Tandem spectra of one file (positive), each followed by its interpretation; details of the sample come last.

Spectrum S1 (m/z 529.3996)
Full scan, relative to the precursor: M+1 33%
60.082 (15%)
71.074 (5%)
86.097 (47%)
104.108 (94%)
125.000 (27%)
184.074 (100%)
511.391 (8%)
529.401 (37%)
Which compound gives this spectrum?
Small ions: 104.108 C5H14NO+, 86.097 C5H12N+. Possible markers: 104.108 (choline). Formula: undetermined. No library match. Retention time: 96 s. CE 40.

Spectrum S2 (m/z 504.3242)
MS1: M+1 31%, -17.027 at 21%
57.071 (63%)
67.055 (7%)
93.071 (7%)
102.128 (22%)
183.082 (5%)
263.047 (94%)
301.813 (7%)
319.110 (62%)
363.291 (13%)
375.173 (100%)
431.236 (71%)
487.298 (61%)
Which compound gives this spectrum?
Ion formula probably C29H47NO4P+. Retention time: 97 s. CE 40.

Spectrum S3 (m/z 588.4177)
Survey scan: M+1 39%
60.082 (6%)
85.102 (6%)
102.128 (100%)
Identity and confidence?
Small ions: 102.128 C6H16N+, 85.102 C6H13+. Ranked ion formulas (unconfirmed): C35H59NO4P+, score 0.41. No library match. Retention time: 97 s. CE 40.

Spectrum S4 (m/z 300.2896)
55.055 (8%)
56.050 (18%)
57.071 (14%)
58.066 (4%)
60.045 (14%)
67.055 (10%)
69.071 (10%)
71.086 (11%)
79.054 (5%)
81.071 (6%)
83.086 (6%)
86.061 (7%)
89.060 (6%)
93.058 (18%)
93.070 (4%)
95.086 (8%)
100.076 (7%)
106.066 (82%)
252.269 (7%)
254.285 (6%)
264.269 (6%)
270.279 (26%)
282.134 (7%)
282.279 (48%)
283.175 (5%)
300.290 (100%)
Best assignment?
Likely formula C18H37NO2 ([M+H]+, ion C18H38NO2+). The spectrum may be mixed. Retention time: 97 s. CE 40.

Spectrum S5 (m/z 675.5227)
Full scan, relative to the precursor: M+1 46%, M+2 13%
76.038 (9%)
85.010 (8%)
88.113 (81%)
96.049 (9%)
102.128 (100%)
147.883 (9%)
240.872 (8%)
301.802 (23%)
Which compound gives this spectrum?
Small ions: 102.128 C6H16N+, 88.113 C5H14N+. Formula: undetermined. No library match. Retention time: 97 s. CE 40.

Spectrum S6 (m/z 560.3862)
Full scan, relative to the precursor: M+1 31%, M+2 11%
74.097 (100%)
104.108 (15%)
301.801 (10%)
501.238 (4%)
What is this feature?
Small ions: 104.108 C5H14NO+, 74.097 C4H12N+. Possible markers: 104.108 (choline). Ranked ion formulas (unconfirmed): C33H55NO4P+, score 0.36. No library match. Retention time: 98 s. CE 40.

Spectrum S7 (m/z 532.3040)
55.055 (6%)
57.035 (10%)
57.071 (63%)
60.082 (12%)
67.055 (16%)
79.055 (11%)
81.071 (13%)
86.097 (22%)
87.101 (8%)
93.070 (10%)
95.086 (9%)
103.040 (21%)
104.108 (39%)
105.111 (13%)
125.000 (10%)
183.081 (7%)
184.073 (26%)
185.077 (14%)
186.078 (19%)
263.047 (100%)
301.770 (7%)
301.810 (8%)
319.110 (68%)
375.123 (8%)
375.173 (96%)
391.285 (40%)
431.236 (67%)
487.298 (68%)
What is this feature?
Ion formula C26H47NO8P+; adduct and structure open. A better scan would help confirm this. The spectrum may be mixed. Retention time: 98 s. CE 40.

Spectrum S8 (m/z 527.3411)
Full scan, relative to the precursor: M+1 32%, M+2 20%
81.046 (14%) [C4H5N2+]
104.108 (5%) [C5H14NO+]
122.072 (100%) [C6H8N3+]
126.038 (13%) [C6H8NS+]
184.074 (6%)
301.786 (6%)
406.280 (9%) [C24H40NO2S+]
Which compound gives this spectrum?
Likely formula C30H47N4O2S ([M]+, ion C30H47N4O2S+). Class: Diazines. Retention time: 99 s. CE 40.
Structure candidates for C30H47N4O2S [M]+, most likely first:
  CCCCCC=CCC=CCCCCCCCC(=O)OCCc1sc[n+](Cc2cnc(C)nc2N)c1C (in silico): 0.14
  CCCCCC=CCC=CCCCCCCCC(=O)Nc1nc(C)ncc1C[n+]1csc(CCO)c1C (in silico): 0.05
  other: 0.81

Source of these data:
Organism or sample type: Homo sapiens; Rickettsia parkeri
Instrument: Thermo Q Exactive HF hybrid Orbitrap
This injection: time: 4 days; strain: A549; treatment: Rickettsia parkeri infection; material: A549 cells
Dataset: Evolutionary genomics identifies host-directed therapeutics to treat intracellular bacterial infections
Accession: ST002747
